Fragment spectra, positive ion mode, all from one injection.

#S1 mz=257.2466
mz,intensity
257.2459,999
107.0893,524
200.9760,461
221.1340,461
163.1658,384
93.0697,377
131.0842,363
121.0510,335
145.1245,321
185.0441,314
Ion formula probably C16H33O2+. A better scan would help confirm this. Some main peaks are unassigned, so the spectrum may be mixed. Observed at 204 s.

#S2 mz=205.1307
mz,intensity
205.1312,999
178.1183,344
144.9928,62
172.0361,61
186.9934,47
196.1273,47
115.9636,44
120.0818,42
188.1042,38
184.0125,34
Ion formula probably C10H18N2NaO+. A better scan would help confirm this. Observed at 205 s.

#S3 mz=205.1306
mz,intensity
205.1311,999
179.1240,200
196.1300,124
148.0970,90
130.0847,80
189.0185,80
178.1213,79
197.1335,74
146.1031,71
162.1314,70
Ion formula probably C10H18N2NaO+. A better scan would help confirm this. Observed at 206 s.

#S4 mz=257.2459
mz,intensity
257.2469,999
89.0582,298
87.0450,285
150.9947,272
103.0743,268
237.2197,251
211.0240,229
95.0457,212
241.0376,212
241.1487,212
Ion formula probably C16H33O2+. A better scan would help confirm this. Some main peaks are unassigned, so the spectrum may be mixed. Observed at 206 s.

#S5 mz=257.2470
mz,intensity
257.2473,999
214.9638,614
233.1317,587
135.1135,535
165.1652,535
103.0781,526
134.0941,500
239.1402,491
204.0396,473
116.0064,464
Ion formula probably C16H33O2+. A better scan would help confirm this. Some main peaks are unassigned, so the spectrum may be mixed. Observed at 207 s.

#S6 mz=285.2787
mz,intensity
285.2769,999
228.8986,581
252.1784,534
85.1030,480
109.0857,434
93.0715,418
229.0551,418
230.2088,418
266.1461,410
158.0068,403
Ion formula probably C18H37O2+. A better scan would help confirm this. Some main peaks are unassigned, so the spectrum may be mixed. Observed at 210 s.

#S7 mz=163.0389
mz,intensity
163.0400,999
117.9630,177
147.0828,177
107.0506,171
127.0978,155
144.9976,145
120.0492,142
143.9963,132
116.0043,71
Ion formula probably C9H7O3+. Observed at 213 s.

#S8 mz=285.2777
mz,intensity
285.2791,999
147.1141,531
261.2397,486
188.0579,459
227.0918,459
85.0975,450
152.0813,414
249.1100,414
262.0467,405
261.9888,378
Ion formula probably C18H37O2+. A better scan would help confirm this. Some main peaks are unassigned, so the spectrum may be mixed. Observed at 213 s.

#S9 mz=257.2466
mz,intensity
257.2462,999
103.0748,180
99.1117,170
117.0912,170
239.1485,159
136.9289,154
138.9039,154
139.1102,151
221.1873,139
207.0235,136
Ion formula probably C16H33O2+. Observed at 214 s.

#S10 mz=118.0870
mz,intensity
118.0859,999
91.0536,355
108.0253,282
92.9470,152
Ion formula probably C5H12NO2+. A better scan would help confirm this. Observed at 215 s.

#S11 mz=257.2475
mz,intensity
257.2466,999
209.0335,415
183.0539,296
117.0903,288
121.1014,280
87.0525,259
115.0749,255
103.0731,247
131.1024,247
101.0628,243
Ion formula probably C16H33O2+. Some main peaks are unassigned, so the spectrum may be mixed. Observed at 216 s.

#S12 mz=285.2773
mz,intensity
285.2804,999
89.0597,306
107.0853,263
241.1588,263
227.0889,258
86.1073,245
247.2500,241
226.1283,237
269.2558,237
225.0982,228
Ion formula probably C18H37O2+. A better scan would help confirm this. Some main peaks are unassigned, so the spectrum may be mixed. Observed at 218 s.

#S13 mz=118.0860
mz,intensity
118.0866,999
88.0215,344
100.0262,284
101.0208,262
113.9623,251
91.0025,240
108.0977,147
Ion formula probably C5H12NO2+. Some main peaks are unassigned, so the spectrum may be mixed. Observed at 218 s.

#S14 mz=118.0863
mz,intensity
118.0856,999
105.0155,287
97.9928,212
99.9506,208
Ion formula probably C5H12NO2+. Observed at 219 s.

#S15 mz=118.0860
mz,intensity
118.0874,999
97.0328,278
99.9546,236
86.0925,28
The ion is C5H12NO2+. A better scan would help confirm this. Observed at 225 s.

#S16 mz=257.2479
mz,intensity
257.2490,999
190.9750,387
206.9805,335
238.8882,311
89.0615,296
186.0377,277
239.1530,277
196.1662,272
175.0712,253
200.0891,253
Ion formula probably C16H33O2+. A better scan would help confirm this. Some main peaks are unassigned, so the spectrum may be mixed. Observed at 227 s.

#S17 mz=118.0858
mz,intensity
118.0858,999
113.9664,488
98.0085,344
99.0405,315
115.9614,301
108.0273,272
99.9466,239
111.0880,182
Ion formula probably C5H12NO2+. Some main peaks are unassigned, so the spectrum may be mixed. Observed at 227 s.

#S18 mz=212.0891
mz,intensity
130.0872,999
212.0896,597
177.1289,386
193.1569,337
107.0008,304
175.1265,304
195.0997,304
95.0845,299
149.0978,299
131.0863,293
Low-mass fragments fit 130.0872 C6H12NO2+. Observed at 234 s.

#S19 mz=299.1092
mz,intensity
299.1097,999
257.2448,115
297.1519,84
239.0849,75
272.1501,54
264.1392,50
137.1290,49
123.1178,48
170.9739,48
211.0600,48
The ion is C12H20NaO7+. Another ion of the same compound would help confirm this. Observed at 237 s.

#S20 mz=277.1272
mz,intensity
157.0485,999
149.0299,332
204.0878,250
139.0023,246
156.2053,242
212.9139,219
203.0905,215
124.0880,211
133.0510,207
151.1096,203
Best structure, with high confidence: Triethyl citrate, CCOC(=O)CC(O)(CC(=O)OCC)C(=O)OCC (C12H20O7, [M+H]+). Some main peaks are unassigned, so the spectrum may be mixed. Observed at 237 s.

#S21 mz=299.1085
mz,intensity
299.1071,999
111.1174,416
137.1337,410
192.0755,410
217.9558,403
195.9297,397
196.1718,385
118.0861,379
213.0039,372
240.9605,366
Ion formula probably C12H20NaO7+. Another ion of the same compound would help confirm this. Some main peaks are unassigned, so the spectrum may be mixed. Observed at 240 s.

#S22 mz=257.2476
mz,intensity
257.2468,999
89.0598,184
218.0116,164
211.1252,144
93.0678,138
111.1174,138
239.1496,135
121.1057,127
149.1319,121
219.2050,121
Ion formula probably C16H33O2+. Observed at 242 s.

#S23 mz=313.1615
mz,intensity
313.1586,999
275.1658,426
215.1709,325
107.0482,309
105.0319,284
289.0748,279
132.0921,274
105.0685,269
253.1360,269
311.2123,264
Ion formula probably C14H26NaO6+. Another ion of the same compound would help confirm this. Observed at 243 s.

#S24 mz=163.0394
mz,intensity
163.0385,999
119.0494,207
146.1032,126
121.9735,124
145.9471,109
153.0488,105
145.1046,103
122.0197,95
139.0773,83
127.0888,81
Ion formula probably C9H7O3+. Observed at 245 s.

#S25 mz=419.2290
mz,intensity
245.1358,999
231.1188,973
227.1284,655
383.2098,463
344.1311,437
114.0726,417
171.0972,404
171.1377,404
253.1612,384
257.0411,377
Ion formula probably C20H35O9+. A better scan would help confirm this. Some main peaks are unassigned, so the spectrum may be mixed. Observed at 251 s.

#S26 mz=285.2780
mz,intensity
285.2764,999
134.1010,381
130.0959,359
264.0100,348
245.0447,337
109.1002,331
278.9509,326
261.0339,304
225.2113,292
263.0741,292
No annotation. Observed at 252 s.

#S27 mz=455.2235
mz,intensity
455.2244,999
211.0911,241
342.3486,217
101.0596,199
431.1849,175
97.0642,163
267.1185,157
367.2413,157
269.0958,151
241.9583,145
Ion formula probably C21H36NaO9+. Another ion of the same compound would help confirm this. Some main peaks are unassigned, so the spectrum may be mixed. Observed at 264 s.

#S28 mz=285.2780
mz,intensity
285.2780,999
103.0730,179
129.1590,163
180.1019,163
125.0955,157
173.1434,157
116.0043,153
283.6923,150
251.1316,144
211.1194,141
Ion formula probably C18H37O2+. A better scan would help confirm this. Observed at 265 s.

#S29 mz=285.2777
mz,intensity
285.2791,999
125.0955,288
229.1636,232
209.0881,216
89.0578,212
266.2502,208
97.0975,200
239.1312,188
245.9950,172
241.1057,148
Ion formula probably C18H37O2+. A better scan would help confirm this. Observed at 267 s.

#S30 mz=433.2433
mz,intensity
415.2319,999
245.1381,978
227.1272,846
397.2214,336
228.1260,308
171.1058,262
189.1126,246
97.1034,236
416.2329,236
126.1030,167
Ion formula probably C21H37O9+. Observed at 268 s.
Peaks: 415.2319 C21H35O8+ (loss of H2O) | 397.2214 C21H33O7+ (loss of 2 H2O) | 245.1381 C12H21O5+ (loss of C9H16O4) | 227.1272 C12H19O4+ | 189.1126 C9H17O4+

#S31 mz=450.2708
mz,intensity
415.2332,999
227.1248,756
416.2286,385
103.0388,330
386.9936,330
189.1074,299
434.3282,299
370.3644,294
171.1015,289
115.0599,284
The ion is C21H40NO9+. A better scan would help confirm this. Observed at 268 s.

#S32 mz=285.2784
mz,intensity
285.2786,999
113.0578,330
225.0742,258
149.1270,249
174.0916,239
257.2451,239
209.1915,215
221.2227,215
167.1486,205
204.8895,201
Ion formula probably C18H37O2+. A better scan would help confirm this. Some main peaks are unassigned, so the spectrum may be mixed. Observed at 269 s.

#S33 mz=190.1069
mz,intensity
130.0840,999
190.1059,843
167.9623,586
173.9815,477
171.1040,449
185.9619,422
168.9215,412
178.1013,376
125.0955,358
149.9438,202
Ion formula probably C8H16NO4+. A better scan would help confirm this. Some main peaks are unassigned, so the spectrum may be mixed. Observed at 269 s.

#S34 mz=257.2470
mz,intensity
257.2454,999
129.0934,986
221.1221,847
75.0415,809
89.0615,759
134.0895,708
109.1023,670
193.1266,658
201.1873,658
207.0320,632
Ion formula probably C16H33O2+. A better scan would help confirm this. Some main peaks are unassigned, so the spectrum may be mixed. Observed at 276 s.

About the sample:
Organism: Homo sapiens
Instrument: maXis
Material: skin swab, Face
Clinical group: healthy
Method: C18 positive ESI, maXis Q-TOF
Treatment: personal products before study
Time: week 0
Title: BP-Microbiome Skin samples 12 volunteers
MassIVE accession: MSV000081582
